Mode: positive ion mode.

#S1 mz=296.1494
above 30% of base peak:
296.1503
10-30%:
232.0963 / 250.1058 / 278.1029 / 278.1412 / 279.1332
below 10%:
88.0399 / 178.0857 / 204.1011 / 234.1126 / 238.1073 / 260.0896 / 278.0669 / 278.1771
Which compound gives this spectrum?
Assigned ions: 238.1073 C12H16NO4+, 234.1126 C13H16NO3+, 88.0399 C3H6NO2+. Ion formula probably C15H22NO5+. Eluted at 124 s.

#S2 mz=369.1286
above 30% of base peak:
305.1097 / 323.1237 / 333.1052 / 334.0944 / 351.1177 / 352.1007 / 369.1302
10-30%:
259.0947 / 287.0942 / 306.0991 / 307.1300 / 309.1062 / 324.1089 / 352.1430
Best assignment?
Precursor loses CH3NO to 324.1089, CH2O2 to 323.1237. Ion formula probably C16H21N2O8+. A better scan would help confirm this. Eluted at 122 s.

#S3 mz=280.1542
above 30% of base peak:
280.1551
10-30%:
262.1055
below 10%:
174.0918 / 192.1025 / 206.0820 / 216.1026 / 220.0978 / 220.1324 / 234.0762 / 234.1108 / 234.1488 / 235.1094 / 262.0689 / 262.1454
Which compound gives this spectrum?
Precursor loses H2O to 262.1454, CH2O2 to 234.1488. Ion formula probably C15H22NO4+. Eluted at 126 s.

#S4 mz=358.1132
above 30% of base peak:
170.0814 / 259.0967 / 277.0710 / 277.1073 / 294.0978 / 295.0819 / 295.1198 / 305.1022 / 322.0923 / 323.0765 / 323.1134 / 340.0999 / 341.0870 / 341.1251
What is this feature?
Precursor loses NH3 to 341.0870, H2O + NH3 to 323.0765, 2 H2O to 322.0923, CH2O2 + H2O to 294.0978. Ion formula probably C15H20NO9+. Eluted at 128 s.

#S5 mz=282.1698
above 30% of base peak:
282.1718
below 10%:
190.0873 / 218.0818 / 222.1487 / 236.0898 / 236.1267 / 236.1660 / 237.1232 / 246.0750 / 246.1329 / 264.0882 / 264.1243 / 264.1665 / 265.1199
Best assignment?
Precursor loses CH2O2 to 236.1660, C2H4O2 to 222.1487. Likely formula C15H23NO4 ([M+H]+, ion C15H24NO4+). Eluted at 127 s.

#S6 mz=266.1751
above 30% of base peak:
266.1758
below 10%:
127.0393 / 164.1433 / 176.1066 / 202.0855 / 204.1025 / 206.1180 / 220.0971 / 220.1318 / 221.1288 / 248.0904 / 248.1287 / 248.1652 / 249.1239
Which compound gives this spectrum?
Precursor loses H2O to 248.1652. Ion formula probably C15H24NO3+. Eluted at 119 s.

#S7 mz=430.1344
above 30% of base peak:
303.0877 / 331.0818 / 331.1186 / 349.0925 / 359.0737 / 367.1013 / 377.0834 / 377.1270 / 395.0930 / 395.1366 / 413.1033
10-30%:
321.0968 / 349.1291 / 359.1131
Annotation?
Likely formula C18H20O11 ([M+NH4]+, ion C18H24NO11+). Eluted at 119 s.

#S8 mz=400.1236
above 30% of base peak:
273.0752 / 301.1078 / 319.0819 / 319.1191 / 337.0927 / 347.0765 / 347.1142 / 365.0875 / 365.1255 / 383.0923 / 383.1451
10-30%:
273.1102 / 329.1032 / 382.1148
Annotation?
Precursor loses H2O to 382.1148, H2O + NH3 to 365.0875. Ion formula probably C17H22NO10+. Eluted at 121 s.

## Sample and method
Source given for the study: environmental samples
Acquired on: Q Exactive
Preparation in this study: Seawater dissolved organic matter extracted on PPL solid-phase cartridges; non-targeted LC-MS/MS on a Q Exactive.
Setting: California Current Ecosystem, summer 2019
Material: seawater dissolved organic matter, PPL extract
Extract: PPL solid-phase extraction
Dataset: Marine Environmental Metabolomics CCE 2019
